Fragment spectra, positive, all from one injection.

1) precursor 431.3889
> 431.388 / 100 "precursor"
> 165.091 / 93 "C10H13O2+"
> 237.083 / 19
> 195.035 / 14
> 116.968 / 5
> 137.097 / 4 "C9H13O+"
> 69.073 / 3
> 125.132 / 2
> 166.093 / 2
> 83.089 / 2
Annotation: [M+H]+ of C29H50O2; probably alpha-Tocopherol, Cc1c(C)c2c(c(C)c1O)CCC(C)(CCCC(C)CCCC(C)CCCC(C)C)O2 or a near isomer. Likely class: Prenol lipids. Confidence 0.74. Observed at 6.6 min.
Ranked candidates for C29H50O2 [M+H]+: alpha-Tocopherol, Cc1c(C)c2c(c(C)c1O)CCC(C)(CCCC(C)CCCC(C)CCCC(C)C)O2, p=0.19; Cc1c(C)c2c(c(C)c1O)OCC(C)(CCCC(C)CCCC(C)CCCC(C)C)C2, p=0.12; COc1cc2c(c(C)c1C)OC(C)(CCCC(C)CCCC(C)CCCC(C)C)CC2, p=0.08; Cc1c(C)c2c(c(C)c1O)CC(CCCC(C)CCCC(C)CCCC(C)C)C(C)O2, p=0.08; 2-hexadecyl-2,5,7,8-tetramethyl-3,4-dihydrochromen-6-ol, CCCCCCCCCCCCCCCCC1(C)CCc2c(C)c(O)c(C)c(C)c2O1, p=0.04; not listed, p=0.49

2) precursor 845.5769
> 184.074 / 100 "C5H15NO4P+"
> 834.604 / 95
> 845.577 / 41 "precursor"
> 786.510 / 11 "C45H73NO8P+ (C3H9N lost)"
> 787.606 / 10
> 550.332 / 9 "C30H49NO6P+"
> 125.000 / 7 "C2H6O4P+"
> 219.178 / 7
> 651.546 / 7
> 86.098 / 7
Annotation: Tentatively the lipid PC 40:9 (C48H78NO8P, [M+NH4]+). Confidence 0.56. Observed at 6.6 min.

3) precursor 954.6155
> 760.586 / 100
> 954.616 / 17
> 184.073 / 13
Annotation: Tentative composition C53H90NNaO10P+. This ion alone may not settle the call. Confidence 0.58. Observed at 6.7 min.

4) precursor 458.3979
> 165.092 / 100 "C10H13O2+"
> 429.374 / 24 "C29H49O2+ (CH3N lost)"
> 458.404 / 22 "precursor"
> 137.102 / 4
> 205.121 / 4
> 429.358 / 4
Annotation: Tentative composition C30H52NO2+. Confidence 0.72. Observed at 6.7 min.

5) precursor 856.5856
> 856.585 / 100 "precursor"
> 797.510 / 22 "C45H75NaO8P+ (C3H9N lost)"
> 673.513 / 16
> 853.971 / 4
> 673.545 / 2
Annotation: Probably PC 40:6, C48H84NO8P, as [M+Na]+. This ion alone may not settle the call. Confidence 0.82. Observed at 6.8 min.

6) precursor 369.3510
> 369.354 / 100 "precursor"
> 147.117 / 15 "C11H15+"
> 161.134 / 15 "C12H17+"
> 219.207 / 7
> 69.071 / 7 "C5H9+"
> 189.164 / 7 "C14H21+"
> 119.086 / 7 "C9H11+"
> 133.099 / 6
> 149.126 / 6
> 257.226 / 6 "C19H29+"
Annotation: Tentative composition C27H45+. Confidence 0.86. Observed at 6.9 min.
Ranked candidates for C27H44 [M+H]+: CC(C)CCCC(C)C1CCC2C3C=CC4=CCCCC4(C)C3CCC12C, p=0.14; CC(C)CCCC(C)C1CCC2C3C=CC45CC4CCC5(C)C3CCC12C, p=0.04; CC(C)CCCC(C)C1CCC2C3C(CCC12C)C1(C)CCC=CC12CC32, p=0.04; not listed, p=0.78

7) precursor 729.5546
> 184.074 / 100 "C5H15NO4P+"
> 588.540 / 74
> 729.553 / 58 "precursor"
> 720.600 / 25
> 125.001 / 12 "C2H6O4P+"
> 587.539 / 10
> 588.578 / 6
> 125.018 / 4
> 720.619 / 4
Annotation: Tentative composition C40H78N2O7P+. Confidence 0.66. Observed at 7.0 min.

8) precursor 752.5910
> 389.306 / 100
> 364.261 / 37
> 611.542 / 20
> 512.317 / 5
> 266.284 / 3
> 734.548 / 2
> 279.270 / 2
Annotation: Ranked ion formulas (unconfirmed): C44H83NO6P+ (95% of fragment height). Observed at 7.1 min.

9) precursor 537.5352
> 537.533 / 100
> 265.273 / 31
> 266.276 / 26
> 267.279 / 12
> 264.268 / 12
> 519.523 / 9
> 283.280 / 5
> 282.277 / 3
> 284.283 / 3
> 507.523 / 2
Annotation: Tentative composition C34H69N2O2+. This spectrum alone may not be enough to confirm it. Observed at 7.2 min.

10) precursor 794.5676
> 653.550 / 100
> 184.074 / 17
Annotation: Tentative composition C45H81NO8P+. Observed at 7.2 min.

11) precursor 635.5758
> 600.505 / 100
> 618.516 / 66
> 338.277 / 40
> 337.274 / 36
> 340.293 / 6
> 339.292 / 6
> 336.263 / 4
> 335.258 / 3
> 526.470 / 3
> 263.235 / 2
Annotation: Tentative composition C42H76NaO2+. This ion alone may not settle the call. Much of the strong signal is not assigned to this ion. Observed at 7.3 min.

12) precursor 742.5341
> 742.534 / 100 "precursor"
> 699.494 / 11 "C37H73NaO8P+ (C2H5N lost)"
> 601.513 / 10
> 579.537 / 7
> 164.008 / 4 "C2H8NNaO4P+"
> 120.967 / 2
> 429.236 / 1 "C20H39NaO6P+"
> 601.554 / 1 "C38H74NaO3+"
> 619.526 / 1 "C37H72NaO5+"
> 579.589 / 1
Annotation: Tentatively the lipid PE 34:0 (C39H78NO8P, [M+Na]+). Confidence 0.56. Observed at 7.3 min.

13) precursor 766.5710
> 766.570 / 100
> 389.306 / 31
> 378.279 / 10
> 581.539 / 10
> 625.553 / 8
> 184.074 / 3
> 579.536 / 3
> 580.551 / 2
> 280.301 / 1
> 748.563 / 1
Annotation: Neutral losses: C2H8NO4P to 625.553. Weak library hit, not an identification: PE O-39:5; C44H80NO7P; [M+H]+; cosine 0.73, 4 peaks. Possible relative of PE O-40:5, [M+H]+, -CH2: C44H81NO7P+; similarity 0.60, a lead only. Observed at 7.3 min.

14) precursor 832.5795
> 832.584 / 100 "precursor"
> 773.509 / 14 "C43H75NaO8P+ (C3H9N lost)"
> 649.519 / 14
> 184.074 / 4
> 627.529 / 1
> 146.983 / 1
> 830.008 / 1
> 627.559 / 1
Annotation: Likely formula C46H84NO8P ([M+Na]+, ion C46H84NNaO8P+). Likely class: Glycerophospholipids. Confidence 0.80. Observed at 7.4 min.

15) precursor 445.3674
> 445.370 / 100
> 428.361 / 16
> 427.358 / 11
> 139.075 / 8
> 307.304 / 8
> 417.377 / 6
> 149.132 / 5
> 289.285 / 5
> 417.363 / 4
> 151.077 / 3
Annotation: Composition C29H49O3+; not identified further. This scan alone may not settle the call. Observed at 7.4 min.

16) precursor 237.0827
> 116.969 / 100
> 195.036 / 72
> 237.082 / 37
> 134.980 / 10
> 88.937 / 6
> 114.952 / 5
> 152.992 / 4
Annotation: Likely calcium adduct ion: CaC8H21O3S+. Confidence 0.93. Observed at 7.5 min.

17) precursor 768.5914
> 768.592 / 100 "precursor"
> 369.353 / 14 "C27H45+"
> 627.562 / 10
> 627.532 / 6
> 184.075 / 5 "C12H10NO+"
> 627.587 / 5 "C39H80O3P+"
> 709.507 / 4
> 574.522 / 4 "C37H68NO3+"
> 733.536 / 2
> 579.552 / 1 "C41H71O+"
Annotation: Tentative composition C44H83NO7P+. Confidence 0.58. Observed at 7.5 min.

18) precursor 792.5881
> 792.594 / 100 "precursor"
> 734.576 / 28
> 603.529 / 17
> 184.073 / 15 "C5H15NO4P+"
> 547.470 / 11
> 607.551 / 9
> 651.578 / 7
> 186.080 / 5
> 519.441 / 5 "C33H59O4+"
> 651.553 / 4
Annotation: Tentative composition C46H83NO7P+. This spectrum alone may not be enough to confirm it. Confidence 0.58. Observed at 7.5 min.

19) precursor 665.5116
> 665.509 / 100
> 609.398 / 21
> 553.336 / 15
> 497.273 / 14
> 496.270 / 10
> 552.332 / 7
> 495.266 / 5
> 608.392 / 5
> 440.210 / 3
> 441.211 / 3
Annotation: Composition C41H70NaO5+; not identified further. This ion alone may not settle the call. Observed at 7.6 min.

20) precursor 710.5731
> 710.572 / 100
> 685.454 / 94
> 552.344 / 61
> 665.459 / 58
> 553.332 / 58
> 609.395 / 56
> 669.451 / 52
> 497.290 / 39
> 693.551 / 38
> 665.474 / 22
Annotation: Tentative composition C45H76NO5+. This scan alone may not settle the call. Much of the strong signal is not assigned to this ion. Observed at 7.6 min.

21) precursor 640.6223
> 640.626 / 100 "precursor"
> 622.617 / 59 "C40H80NO3+ (H2O lost)"
> 339.286 / 45
> 337.273 / 21 "C21H37O3+"
> 601.516 / 21
> 342.301 / 10 "C20H40NO3+"
> 308.303 / 9
> 195.033 / 9
> 282.273 / 5
> 605.517 / 5
Annotation: Likely formula C40H81NO4 ([M+H]+, ion C40H82NO4+). Confidence 0.75. Observed at 7.7 min.

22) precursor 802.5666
> 184.074 / 100
> 802.571 / 79 "precursor"
> 185.076 / 14
> 759.534 / 12 "C43H77NaO7P+ (C2H5N lost)"
> 661.555 / 7
> 784.668 / 3
Annotation: Tentative composition C45H82NNaO7P+. This ion alone may not settle the call. Confidence 0.79. Observed at 7.8 min.

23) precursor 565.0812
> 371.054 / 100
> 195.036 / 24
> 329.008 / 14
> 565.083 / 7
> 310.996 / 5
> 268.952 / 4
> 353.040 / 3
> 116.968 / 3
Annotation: Ranked ion formulas (unconfirmed): C27H22N2O8PS+ (100% of fragment height). Observed at 7.9 min.

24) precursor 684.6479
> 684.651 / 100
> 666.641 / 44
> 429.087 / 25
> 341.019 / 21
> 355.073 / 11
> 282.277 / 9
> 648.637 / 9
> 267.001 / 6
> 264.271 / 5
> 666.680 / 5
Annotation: Composition C42H86NO5+; not identified further. This scan alone may not settle the call. Observed at 8.0 min.

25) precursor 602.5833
> 602.586 / 100 "precursor"
> 262.254 / 36 "C18H32N+"
> 584.581 / 8 "C40H74NO+ (H2O lost)"
> 280.265 / 8 "C18H34NO+"
> 264.267 / 7
> 250.254 / 4 "C17H32N+"
> 600.670 / 2
> 340.376 / 2
> 572.561 / 2
> 572.587 / 1
Annotation: Tentatively the lipid Cer 40:2;O2 (C40H77NO3, [M+H-H2O]+). Confidence 0.67. Observed at 8.1 min.

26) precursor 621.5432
> 621.545 / 100 "precursor"
> 603.533 / 91 "C39H71O4+ (H2O lost)"
> 339.291 / 62 "C21H39O3+"
> 603.583 / 28
> 603.602 / 15
> 262.253 / 15
> 341.308 / 11 "C21H41O3+"
> 337.265 / 10
> 263.257 / 10
> 529.494 / 6
Annotation: Tentative composition C39H73O5+. Observed at 8.1 min.

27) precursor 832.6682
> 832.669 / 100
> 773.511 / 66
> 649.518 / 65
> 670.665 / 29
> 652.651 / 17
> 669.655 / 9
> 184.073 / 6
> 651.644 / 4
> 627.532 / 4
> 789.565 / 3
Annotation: Tentative composition C50H90NO8+. This scan alone may not settle the call. Observed at 8.1 min.

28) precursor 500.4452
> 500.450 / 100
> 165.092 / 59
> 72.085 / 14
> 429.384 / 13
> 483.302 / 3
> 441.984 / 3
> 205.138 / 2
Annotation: Small ions: 165.092 C10H13O2+. Ranked ion formulas (unconfirmed): C33H58NO2+ (38% of fragment height). Observed at 8.1 min.

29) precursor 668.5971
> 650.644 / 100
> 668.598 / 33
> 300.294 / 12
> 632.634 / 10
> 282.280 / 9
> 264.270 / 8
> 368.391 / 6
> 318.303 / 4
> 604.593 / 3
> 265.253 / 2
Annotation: Composition C42H79NNaO3+; not identified further. This ion alone may not settle the call. Observed at 8.1 min.

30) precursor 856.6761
> 856.678 / 100 "precursor"
> 184.074 / 13 "C5H15NO4P+"
> 797.587 / 1
> 797.515 / 1
> 673.517 / 1 "C38H74O7P+"
> 813.575 / 1
> 853.969 / 1
> 791.548 / 1
> 773.542 / 1
> 761.506 / 1
Annotation: Tentative composition C49H95NO8P+. Confidence 0.84. Observed at 8.3 min.

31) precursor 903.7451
> 903.740 / 100 "precursor"
> 604.538 / 14
> 603.532 / 7 "C37H72NaO4+"
> 602.521 / 3
> 606.549 / 3
> 601.517 / 2 "C37H70NaO4+"
> 605.549 / 2
> 868.710 / 2
> 845.681 / 2
> 623.505 / 1
Annotation: Tentative composition C57H100NaO6+. Observed at 8.4 min.

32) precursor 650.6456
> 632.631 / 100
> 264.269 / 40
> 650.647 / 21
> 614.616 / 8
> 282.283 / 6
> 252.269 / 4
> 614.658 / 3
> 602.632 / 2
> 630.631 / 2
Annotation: Composition C42H84NO3+; not identified further. This scan alone may not settle the call. Observed at 8.4 min.

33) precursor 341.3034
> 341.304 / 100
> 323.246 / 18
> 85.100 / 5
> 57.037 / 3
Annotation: Tentative composition C21H41O3+. May be an in-source fragment. Observed at 8.4 min.

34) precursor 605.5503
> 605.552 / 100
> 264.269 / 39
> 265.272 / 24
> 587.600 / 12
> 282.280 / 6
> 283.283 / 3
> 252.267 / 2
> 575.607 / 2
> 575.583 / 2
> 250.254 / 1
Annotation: Tentative composition C39H73O4+. This ion alone may not settle the call. Observed at 8.5 min.

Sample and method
Species named by the depositors: Homo sapiens/Rattus norvegicus
Study design: Plasma from obese breast cancer survivors in a clinical weight loss study (low carbohydrate or low fat diet) was profiled by LC-MS, alongside rat plasma and mammary fat pad tissue from a parallel weight loss model.
Method: QTOF positive mode
Study: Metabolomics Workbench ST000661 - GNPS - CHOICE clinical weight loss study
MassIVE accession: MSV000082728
